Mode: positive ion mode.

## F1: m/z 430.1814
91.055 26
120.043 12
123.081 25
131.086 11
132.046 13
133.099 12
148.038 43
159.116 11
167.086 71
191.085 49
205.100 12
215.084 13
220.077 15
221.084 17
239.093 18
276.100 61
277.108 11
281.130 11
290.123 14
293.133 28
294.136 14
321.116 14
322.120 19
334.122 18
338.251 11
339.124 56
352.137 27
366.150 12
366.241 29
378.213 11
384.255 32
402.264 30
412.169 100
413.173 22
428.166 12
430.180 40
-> Losses from the precursor: H2O to 412.169. Small ions: 159.116 C12H15+, 131.086 C10H11+, 91.055 C7H7+. It comes off at 5.6 min.

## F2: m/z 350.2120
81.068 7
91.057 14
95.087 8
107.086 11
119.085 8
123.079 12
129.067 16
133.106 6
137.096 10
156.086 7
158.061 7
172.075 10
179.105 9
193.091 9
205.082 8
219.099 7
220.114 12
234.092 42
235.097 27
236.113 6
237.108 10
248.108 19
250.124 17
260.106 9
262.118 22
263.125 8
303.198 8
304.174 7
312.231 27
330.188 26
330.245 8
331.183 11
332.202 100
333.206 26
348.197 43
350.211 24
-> Ion formula probably C23H28NO2+. It comes off at 5.6 min.

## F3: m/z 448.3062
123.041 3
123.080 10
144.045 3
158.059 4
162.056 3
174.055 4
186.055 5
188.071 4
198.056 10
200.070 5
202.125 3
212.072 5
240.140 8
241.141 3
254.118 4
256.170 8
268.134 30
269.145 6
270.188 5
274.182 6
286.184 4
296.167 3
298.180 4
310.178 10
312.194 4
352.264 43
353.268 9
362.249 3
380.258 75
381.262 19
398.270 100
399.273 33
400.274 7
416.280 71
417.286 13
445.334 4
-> Fragment formulas: 416.280 C25H38NO4+, 398.270 C25H36NO3+, 380.258 C25H34NO2+, 352.264 C24H34NO+. Ion formula probably C26H42NO5+. Estimated probability 0.75. It comes off at 5.6 min.
Chance of each structure for C26H41NO5 [M+H]+: 19-methoxy-19,20-dihydrophomacin C, COC1CC(=O)C23C(=O)NC(CC(C)C)C2C(C)C(C)=CC3C=C(C)CC(CO)CC1O, p=0.19; none of these, p=0.81

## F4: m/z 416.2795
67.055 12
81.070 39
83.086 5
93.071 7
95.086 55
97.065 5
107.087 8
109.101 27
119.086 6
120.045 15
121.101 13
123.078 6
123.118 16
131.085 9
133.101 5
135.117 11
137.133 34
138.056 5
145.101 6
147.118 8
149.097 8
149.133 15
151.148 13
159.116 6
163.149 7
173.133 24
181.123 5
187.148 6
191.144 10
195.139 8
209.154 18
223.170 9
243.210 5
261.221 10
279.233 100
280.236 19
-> Fragments: 279.233 C18H31O2+, 95.086 C7H11+. C25H38NO4+; most likely C25H37NO4 as [M+H]+. No structure assigned. Estimated probability 0.83. It comes off at 5.7 min.

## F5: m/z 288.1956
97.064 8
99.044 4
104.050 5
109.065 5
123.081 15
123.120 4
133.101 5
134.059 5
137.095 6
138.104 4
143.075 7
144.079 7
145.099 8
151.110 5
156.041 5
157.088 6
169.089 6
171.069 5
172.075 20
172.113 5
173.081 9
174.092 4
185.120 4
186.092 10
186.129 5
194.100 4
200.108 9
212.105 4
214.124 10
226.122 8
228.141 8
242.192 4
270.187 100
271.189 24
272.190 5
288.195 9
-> Fragments: 270.187 C18H24NO+, 186.092 C12H12NO+, 172.075 C11H10NO+. Ion formula probably C18H26NO2+. Estimated probability 0.88. It comes off at 5.7 min.

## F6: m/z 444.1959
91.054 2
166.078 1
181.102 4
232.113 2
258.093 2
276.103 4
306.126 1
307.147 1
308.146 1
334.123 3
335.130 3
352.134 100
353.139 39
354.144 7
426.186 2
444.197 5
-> Tentative formulas, best first: C23H30N3O4S+ 0.87. The first would be C23H29N3O4S as [M+H]+. It comes off at 5.8 min.

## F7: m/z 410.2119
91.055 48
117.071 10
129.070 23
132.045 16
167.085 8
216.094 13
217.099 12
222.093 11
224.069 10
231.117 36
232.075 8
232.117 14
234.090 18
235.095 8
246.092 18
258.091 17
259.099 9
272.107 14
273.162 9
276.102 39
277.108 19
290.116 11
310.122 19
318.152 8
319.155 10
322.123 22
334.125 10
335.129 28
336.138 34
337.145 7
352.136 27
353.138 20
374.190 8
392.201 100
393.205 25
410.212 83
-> Fragment formulas: 392.201 C28H26NO+, 336.138 C24H18NO+, 276.102 C18H14NO2+, 231.117 C18H15+, 129.070 C10H9+, 91.055 C7H7+. Ion formula probably C28H28NO2+. Estimated probability 0.53. It comes off at 5.8 min.

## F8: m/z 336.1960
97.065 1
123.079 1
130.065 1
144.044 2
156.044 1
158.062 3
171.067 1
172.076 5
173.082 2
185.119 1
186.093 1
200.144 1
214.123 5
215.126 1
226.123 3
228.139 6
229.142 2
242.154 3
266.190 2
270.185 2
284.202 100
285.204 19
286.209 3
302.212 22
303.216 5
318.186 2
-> Peaks explained: 228.139 C15H18NO+, 172.076 C11H10NO+. Ion formula probably C22H26NO2+. It comes off at 5.9 min.

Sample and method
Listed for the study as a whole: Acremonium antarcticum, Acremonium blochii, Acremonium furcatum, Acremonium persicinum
Mass spectrometer: impact HD
Preparation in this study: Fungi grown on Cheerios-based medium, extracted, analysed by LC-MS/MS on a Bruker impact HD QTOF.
Study design: Fungal isolates from a culture collection were grown on a Cheerios-based medium and profiled by LC-MS/MS for molecular networking. The runs include many fungal isolates, medium-only Cheerios controls, blanks and pooled QC.
This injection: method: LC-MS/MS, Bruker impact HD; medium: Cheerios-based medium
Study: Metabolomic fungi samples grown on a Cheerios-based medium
Tags: Metabolomic, fungi, Microbes, Cheerios
